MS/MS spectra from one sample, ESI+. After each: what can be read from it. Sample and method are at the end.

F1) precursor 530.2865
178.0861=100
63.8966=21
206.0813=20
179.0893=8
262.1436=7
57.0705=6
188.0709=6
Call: No confident formula. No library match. RT = 5.2 min

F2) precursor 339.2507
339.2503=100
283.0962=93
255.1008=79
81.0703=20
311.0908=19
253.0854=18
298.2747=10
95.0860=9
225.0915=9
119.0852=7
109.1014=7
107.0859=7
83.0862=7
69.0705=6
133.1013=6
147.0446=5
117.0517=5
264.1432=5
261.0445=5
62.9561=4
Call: Fragments with one fitting formula: 119.0852 C9H11+, 109.1014 C8H13+, 107.0859 C8H11+, 95.0860 C7H11+, 81.0703 C6H9+. No confident formula. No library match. RT = 5.2 min

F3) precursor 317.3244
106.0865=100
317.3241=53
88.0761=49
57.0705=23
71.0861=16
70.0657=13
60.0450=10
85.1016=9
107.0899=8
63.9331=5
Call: C19H42NO2+; most likely C19H41NO2 as [M+H]+. No structure assigned. What was isolated is the M+1 isotope of that ion. RT = 5.3 min

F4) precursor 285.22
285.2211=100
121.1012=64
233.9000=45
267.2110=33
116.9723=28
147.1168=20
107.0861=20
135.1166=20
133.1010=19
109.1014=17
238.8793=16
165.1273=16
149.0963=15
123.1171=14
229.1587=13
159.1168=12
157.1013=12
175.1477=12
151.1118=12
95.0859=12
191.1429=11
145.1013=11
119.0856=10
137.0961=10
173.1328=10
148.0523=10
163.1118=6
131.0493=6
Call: Fragments with one fitting formula: 173.1328 C13H17+, 165.1273 C11H17O+, 163.1118 C11H15O+, 159.1168 C12H15+, 157.1013 C12H13+, 151.1118 C10H15O+, 149.0963 C10H13O+, 147.1168 C11H15+, 145.1013 C11H13+, 137.0961 C9H13O+, 123.1171 C9H15+, 119.0856 C9H11+, 109.1014 C8H13+, 107.0861 C8H11+, 95.0859 C7H11+. No confident formula. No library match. RT = 5.3 min

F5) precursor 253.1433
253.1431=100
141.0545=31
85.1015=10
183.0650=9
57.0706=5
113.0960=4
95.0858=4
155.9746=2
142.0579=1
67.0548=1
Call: Fragments with one fitting formula: 141.0545 C7H9O3+, 113.0960 C7H13O+, 95.0858 C7H11+, 85.1015 C6H13+. No confident formula. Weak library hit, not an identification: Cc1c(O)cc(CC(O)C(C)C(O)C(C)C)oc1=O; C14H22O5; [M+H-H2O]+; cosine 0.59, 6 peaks. RT = 5.3 min

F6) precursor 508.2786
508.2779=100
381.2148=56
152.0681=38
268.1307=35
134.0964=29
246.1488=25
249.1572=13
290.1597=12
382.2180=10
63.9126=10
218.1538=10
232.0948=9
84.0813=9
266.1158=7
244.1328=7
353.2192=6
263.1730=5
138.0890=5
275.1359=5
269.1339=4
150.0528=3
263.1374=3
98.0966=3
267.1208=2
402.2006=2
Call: Fragments with one fitting formula: 134.0964 C9H12N+, 84.0813 C5H10N+. No confident formula. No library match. RT = 5.3 min

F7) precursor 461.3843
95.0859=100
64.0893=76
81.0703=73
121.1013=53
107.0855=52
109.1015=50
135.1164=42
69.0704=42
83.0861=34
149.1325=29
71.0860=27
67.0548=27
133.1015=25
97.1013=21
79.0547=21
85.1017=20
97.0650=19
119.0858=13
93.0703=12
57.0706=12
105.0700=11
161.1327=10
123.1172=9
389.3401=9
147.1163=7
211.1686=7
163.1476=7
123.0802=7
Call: Fragments with one fitting formula: 161.1327 C12H17+, 149.1325 C11H17+, 123.1172 C9H15+, 123.0802 C8H11O+, 119.0858 C9H11+, 109.1015 C8H13+, 107.0855 C8H11+, 105.0700 C8H9+, 97.1013 C7H13+, 97.0650 C6H9O+, 95.0859 C7H11+, 93.0703 C7H9+, 85.1017 C6H13+, 83.0861 C6H11+, 81.0703 C6H9+, 79.0547 C6H7+, 71.0860 C5H11+, 69.0704 C5H9+, 67.0548 C5H7+. No confident formula. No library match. RT = 5.4 min

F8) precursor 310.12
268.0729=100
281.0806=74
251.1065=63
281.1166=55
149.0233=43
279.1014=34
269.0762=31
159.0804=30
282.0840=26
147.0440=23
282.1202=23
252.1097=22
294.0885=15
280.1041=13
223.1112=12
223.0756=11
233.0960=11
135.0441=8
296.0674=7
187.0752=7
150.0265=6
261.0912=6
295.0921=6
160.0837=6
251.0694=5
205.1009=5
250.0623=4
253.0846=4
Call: Likely calcium adduct ion: CaC13H22N2O4+. RT = 5.4 min

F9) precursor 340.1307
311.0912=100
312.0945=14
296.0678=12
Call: No confident formula. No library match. RT = 5.4 min

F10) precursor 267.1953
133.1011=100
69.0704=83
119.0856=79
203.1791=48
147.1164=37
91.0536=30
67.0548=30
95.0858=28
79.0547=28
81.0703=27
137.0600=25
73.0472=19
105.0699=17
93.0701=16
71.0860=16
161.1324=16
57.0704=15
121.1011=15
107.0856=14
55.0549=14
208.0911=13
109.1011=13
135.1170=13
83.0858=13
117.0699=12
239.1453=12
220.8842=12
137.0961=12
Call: Fragments with one fitting formula: 161.1324 C12H17+, 137.0961 C9H13O+, 137.0600 C8H9O2+, 119.0856 C9H11+, 109.1011 C8H13+, 107.0856 C8H11+, 105.0699 C8H9+, 95.0858 C7H11+, 93.0701 C7H9+, 83.0858 C6H11+, 81.0703 C6H9+, 79.0547 C6H7+, 71.0860 C5H11+, 69.0704 C5H9+, 67.0548 C5H7+, 57.0704 C4H9+. No confident formula. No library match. RT = 5.5 min

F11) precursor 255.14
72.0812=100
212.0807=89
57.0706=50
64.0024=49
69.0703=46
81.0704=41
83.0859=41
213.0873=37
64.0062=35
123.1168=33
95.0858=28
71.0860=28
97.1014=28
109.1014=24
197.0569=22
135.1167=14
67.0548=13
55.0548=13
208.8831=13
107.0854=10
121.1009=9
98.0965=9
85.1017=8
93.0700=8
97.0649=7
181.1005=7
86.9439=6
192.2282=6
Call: Fragments with one fitting formula: 123.1168 C9H15+, 109.1014 C8H13+, 107.0854 C8H11+, 97.1014 C7H13+, 97.0649 C6H9O+, 95.0858 C7H11+, 93.0700 C7H9+, 85.1017 C6H13+, 83.0859 C6H11+, 81.0704 C6H9+, 71.0860 C5H11+, 69.0703 C5H9+, 67.0548 C5H7+, 55.0548 C4H7+. No confident formula. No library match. RT = 5.5 min

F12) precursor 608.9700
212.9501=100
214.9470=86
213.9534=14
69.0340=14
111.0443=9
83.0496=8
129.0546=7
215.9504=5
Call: Fragments with one fitting formula: 129.0546 C6H9O3+, 111.0443 C6H7O2+, 83.0496 C5H7O+, 69.0340 C4H5O+. No confident formula. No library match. RT = 5.5 min

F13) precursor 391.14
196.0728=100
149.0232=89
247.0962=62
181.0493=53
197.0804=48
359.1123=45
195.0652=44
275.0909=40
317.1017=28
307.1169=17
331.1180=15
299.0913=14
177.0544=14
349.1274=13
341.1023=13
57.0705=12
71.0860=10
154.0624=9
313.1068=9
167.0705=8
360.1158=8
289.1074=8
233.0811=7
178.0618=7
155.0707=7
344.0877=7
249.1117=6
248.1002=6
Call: Likely calcium adduct ion: CaC14H27N2O8+. RT = 5.5 min

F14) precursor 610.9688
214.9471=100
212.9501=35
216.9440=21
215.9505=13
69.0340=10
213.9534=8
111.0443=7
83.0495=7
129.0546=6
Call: Likely inorganic or metal-containing ion. RT = 5.5 min

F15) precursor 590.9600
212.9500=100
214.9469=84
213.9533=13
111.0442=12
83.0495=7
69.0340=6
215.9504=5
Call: Likely inorganic or metal-containing ion. RT = 5.5 min

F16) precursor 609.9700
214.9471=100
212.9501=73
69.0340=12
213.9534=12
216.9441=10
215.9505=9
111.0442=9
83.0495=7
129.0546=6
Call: Fragments with one fitting formula: 129.0546 C6H9O3+, 111.0442 C6H7O2+, 83.0495 C5H7O+, 69.0340 C4H5O+. No confident formula. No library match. RT = 5.5 min

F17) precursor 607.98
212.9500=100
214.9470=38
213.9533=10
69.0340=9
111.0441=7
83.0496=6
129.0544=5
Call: Fragments with one fitting formula: 111.0441 C6H7O2+, 83.0496 C5H7O+, 69.0340 C4H5O+. No confident formula. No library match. RT = 5.5 min

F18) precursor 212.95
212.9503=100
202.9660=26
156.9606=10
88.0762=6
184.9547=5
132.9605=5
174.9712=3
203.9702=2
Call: Likely inorganic or metal-containing ion. RT = 5.5 min

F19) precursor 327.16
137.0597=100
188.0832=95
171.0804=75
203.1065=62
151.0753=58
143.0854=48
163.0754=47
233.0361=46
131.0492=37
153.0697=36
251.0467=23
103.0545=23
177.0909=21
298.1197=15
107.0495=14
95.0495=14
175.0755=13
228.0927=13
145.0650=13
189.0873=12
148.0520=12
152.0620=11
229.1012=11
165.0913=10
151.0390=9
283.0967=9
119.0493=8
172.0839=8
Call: Likely calcium adduct ion: CaC17H28O2Na+. RT = 5.5 min

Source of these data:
Organism: Euphorbiaceae
MS platform: Q-Exactive Plus
Preparation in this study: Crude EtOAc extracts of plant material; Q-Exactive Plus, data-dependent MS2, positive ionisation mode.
Extract: ethyl acetate
Setting: New Caledonia
Method: Q-Exactive Plus, ddMS2, positive mode
Material: plant crude extract
Study: New Caledonian Euphorbiaceae part1
